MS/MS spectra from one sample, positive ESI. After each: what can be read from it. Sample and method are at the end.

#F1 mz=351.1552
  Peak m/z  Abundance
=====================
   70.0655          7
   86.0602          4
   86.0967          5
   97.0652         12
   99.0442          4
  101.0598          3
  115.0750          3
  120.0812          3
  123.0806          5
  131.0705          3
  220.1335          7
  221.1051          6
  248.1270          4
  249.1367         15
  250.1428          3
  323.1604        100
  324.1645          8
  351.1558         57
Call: Mass differences fit CO to 323.1604. Tentative formulas, best first: C17H23N2O6+ 0.64. The first would be C17H22N2O6 as [M+H]+. If C17H23N2O6+: fragments: 323.1604 C16H23N2O5+, 220.1335 C13H18NO2+, 97.0652 C6H9O+, 86.0967 C5H12N+, 86.0602 C4H8NO+, 70.0655 C4H8N+. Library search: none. Elutes at 2.0 min.

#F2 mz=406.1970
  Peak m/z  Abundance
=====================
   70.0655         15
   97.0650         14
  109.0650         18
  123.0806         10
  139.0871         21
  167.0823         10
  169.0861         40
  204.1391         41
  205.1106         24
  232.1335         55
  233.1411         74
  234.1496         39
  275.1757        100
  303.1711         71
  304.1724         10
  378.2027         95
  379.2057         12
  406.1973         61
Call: Mass differences fit CO to 378.2027. Low-mass fragments fit 139.0871 C7H11N2O+, 97.0650 C6H9O+, 70.0655 C4H8N+. Often a marker: 70.0655 (proline immonium); isomers are possible. Tentative formulas, best first: C20H28N3O6+ 0.24. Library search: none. Elutes at 2.7 min.

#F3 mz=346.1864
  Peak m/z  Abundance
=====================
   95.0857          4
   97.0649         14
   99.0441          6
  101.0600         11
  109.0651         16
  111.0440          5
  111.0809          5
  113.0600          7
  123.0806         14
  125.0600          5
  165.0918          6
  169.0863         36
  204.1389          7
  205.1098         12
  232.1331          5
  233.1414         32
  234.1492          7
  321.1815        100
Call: The ion is C16H28NO7+. This scan alone may not settle the call. Confidence 0.96. Elutes at 2.8 min.
Peaks:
95.0857: C7H11+
97.0649: C6H9O+
99.0441: C5H7O2+
101.0600: C5H9O2+
109.0651: C7H9O+
111.0440: C6H7O2+
111.0809: C7H11O+
113.0600: C6H9O2+
125.0600: C7H9O2+
165.0918: C10H13O2+
169.0863: C9H13O3+
204.1389: C13H18NO+
232.1331: C14H18NO2+
233.1414: C14H19NO2+•
234.1492: C14H20NO2+

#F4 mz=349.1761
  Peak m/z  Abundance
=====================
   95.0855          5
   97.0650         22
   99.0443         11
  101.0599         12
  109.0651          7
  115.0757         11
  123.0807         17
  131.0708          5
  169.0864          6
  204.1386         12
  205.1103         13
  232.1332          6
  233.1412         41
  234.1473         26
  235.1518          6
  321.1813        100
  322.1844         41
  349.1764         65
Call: Mass differences fit CO to 321.1813. Low-mass fragments fit 131.0708 C6H11O3+, 115.0757 C6H11O2+, 109.0651 C7H9O+, 95.0855 C7H11+. Formula: undetermined. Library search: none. Elutes at 2.8 min.

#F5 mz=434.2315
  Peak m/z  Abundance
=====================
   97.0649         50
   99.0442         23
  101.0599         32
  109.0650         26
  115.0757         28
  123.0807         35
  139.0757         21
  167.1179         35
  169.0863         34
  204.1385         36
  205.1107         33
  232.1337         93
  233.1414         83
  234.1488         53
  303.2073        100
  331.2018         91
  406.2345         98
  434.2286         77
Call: Low-mass fragments fit 115.0757 C6H11O2+. Formula: undetermined. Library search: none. Elutes at 3.1 min.

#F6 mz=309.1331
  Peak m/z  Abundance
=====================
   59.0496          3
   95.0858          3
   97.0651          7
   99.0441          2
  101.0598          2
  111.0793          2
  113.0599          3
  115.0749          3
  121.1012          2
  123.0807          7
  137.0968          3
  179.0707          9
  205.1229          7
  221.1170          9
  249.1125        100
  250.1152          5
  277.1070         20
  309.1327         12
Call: Tentative composition C16H21O6+. Confidence 0.70. Elutes at 4.5 min.
Peaks:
97.0651: C6H9O+
179.0707: C10H11O3+
205.1229: C13H17O2+
221.1170: C13H17O3+ loss of C3H4O3
249.1125: C14H17O4+ loss of C2H4O2
277.1070: C15H17O5+ loss of CH4O
309.1327: C16H21O6+ precursor

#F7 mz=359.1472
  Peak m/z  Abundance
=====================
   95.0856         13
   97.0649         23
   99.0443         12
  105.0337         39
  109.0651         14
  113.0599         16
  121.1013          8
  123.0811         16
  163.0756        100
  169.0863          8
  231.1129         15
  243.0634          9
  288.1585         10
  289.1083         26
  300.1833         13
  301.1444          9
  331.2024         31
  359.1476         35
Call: Tentative composition C18H24NaO6+. This ion alone may not settle the call. Confidence 0.67. Elutes at 4.7 min.
Peaks:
95.0856: C7H11+
97.0649: C6H9O+
99.0443: C5H7O2+
105.0337: C7H5O+
109.0651: C7H9O+
113.0599: C6H9O2+
121.1013: C9H13+
163.0756: C10H11O2+
169.0863: C9H13O3+
243.0634: C12H12NaO4+
289.1083: C16H17O5+ loss of C2H7NaO
301.1444: C18H21O4+ loss of H3NaO2
359.1476: C18H24NaO6+ precursor

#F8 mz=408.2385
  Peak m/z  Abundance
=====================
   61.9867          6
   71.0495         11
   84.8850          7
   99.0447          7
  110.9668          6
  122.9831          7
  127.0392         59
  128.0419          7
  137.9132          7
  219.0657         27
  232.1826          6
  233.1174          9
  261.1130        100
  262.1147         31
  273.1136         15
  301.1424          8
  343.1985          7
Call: Tentative composition C22H34NO6+. Confidence 0.63. Elutes at 5.2 min.
Peaks:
71.0495: C4H7O+
99.0447: C5H7O2+
127.0392: C6H7O3+
219.0657: C12H11O4+
233.1174: C14H17O3+
261.1130: C15H17O4+

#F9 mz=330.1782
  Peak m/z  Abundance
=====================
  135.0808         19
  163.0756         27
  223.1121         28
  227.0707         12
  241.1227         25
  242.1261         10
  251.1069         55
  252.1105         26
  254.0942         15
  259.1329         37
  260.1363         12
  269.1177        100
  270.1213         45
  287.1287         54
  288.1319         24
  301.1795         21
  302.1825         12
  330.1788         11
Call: Likely formula C20H24O4 ([M+H]+, ion C20H25O4+). What was isolated is the M+1 isotope of that ion. Confidence 0.86. Elutes at 5.3 min.

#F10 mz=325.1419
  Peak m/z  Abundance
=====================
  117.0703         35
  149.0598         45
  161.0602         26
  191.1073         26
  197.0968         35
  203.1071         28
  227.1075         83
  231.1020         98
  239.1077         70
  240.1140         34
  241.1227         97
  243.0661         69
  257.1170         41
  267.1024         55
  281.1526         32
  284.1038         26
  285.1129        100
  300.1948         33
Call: The ion is C18H22NaO4+. This ion alone may not settle the call. Confidence 0.96. Elutes at 5.4 min.
Peaks:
117.0703: C9H9+
149.0598: C9H9O2+
161.0602: C10H9O2+
191.1073: C12H15O2+
197.0968: C14H13O+
203.1071: C13H15O2+
227.1075: C15H15O2+ loss of C3H7NaO2
231.1020: C14H15O3+ loss of C4H7NaO
239.1077: C16H15O2+ loss of C2H7NaO2
241.1227: C16H17O2+ loss of C2H5NaO2
257.1170: C16H17O3+ loss of C2H5NaO
281.1526: C17H22NaO2+ loss of CO2
284.1038: C15H17NaO4+•

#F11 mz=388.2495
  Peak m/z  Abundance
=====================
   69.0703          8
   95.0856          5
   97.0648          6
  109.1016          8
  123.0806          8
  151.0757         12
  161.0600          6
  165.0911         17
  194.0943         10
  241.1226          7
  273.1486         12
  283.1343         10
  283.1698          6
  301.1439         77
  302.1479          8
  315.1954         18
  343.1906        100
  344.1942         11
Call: Mass differences fit C2H7N to 343.1906. Tentative formulas, best first: C23H34NO4+ 0.71. If C23H34NO4+: peaks explained: 343.1906 C21H27O4+, 315.1954 C20H27O3+, 301.1439 C18H21O4+, 283.1698 C19H23O2+, 273.1486 C17H21O3+, 241.1226 C16H17O2+, 165.0911 C10H13O2+, 161.0600 C10H9O2+, 151.0757 C9H11O2+, 109.1016 C8H13+, 97.0648 C6H9O+, 95.0856 C7H11+, 69.0703 C5H9+. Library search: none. Elutes at 5.8 min.

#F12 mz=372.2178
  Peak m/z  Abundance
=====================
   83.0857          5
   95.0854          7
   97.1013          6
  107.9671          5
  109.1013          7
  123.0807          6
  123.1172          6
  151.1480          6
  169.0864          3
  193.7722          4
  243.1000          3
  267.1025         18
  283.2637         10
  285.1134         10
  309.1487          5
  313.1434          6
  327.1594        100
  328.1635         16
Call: Mass differences fit C2H7N to 327.1594. Low-mass fragments fit 151.1480 C11H19+, 123.1172 C9H15+, 109.1013 C8H13+, 97.1013 C7H13+, 95.0854 C7H11+. Tentative formulas, best first: C22H30NO4+ 0.33. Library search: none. Elutes at 6.0 min.

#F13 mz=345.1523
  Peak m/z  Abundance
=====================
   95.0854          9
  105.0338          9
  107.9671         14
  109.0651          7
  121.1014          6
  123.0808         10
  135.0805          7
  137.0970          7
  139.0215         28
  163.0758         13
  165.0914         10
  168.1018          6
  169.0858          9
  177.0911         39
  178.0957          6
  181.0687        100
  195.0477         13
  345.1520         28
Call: Low-mass fragments fit 137.0970 C9H13O+, 121.1014 C9H13+, 109.0651 C7H9O+, 95.0854 C7H11+. Tentative formulas, best first: C20H25O3S+ 0.34. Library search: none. Elutes at 6.1 min.

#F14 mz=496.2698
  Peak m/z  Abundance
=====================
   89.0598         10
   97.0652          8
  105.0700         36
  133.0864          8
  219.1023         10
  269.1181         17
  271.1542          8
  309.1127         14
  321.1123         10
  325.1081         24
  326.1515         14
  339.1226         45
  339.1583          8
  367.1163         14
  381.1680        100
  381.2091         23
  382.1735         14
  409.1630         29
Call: Tentative composition C29H38NO6+. Confidence 0.63. Elutes at 6.1 min.
Peaks:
97.0652: C6H9O+
105.0700: C8H9+
219.1023: C13H15O3+
269.1181: C17H17O3+
271.1542: C14H23O5+
309.1127: C19H17O4+
321.1123: C20H17O4+
325.1081: C19H17O5+
326.1515: C20H22O4+•
339.1226: C20H19O5+
339.1583: C21H23O4+

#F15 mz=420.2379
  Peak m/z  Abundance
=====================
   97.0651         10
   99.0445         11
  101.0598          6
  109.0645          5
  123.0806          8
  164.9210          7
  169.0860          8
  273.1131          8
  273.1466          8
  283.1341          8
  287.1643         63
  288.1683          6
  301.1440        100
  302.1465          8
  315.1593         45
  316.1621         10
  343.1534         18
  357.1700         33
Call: Tentative formulas, best first: C23H34NO6+ 0.53. If C23H34NO6+: fragment formulas: 357.1700 C21H25O5+, 343.1534 C20H23O5+, 315.1593 C19H23O4+, 301.1440 C18H21O4+, 287.1643 C18H23O3+, 273.1131 C16H17O4+, 169.0860 C9H13O3+, 109.0645 C7H9O+, 101.0598 C5H9O2+, 99.0445 C5H7O2+, 97.0651 C6H9O+. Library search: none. Elutes at 6.1 min.

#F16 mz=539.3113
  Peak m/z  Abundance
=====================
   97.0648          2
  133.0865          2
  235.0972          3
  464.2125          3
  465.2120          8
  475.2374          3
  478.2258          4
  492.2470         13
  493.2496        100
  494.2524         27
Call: Tentative formulas, best first: C31H43N2O6+ 0.12. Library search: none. Elutes at 6.9 min.

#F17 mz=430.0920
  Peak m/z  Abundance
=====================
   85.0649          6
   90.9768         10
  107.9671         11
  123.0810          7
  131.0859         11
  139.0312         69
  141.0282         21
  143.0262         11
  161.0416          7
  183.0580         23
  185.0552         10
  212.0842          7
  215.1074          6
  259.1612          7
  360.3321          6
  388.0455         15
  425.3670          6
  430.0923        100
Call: Mass differences fit C3H6 to 388.0455. Low-mass fragments fit 131.0859 C10H11+. Formula: undetermined. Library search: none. Elutes at 7.7 min.

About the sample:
Species: Homo sapiens
Acquired on: Q Exactive
Preparation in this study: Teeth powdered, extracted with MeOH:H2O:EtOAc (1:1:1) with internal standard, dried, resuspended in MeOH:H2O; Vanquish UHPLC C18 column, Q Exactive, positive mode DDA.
Material: tooth crown (enamel and dentin)
Treatment: peroxymonosulfate bleaching
Method: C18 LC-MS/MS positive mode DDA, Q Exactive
Study: phase 3 300 human teeth samples
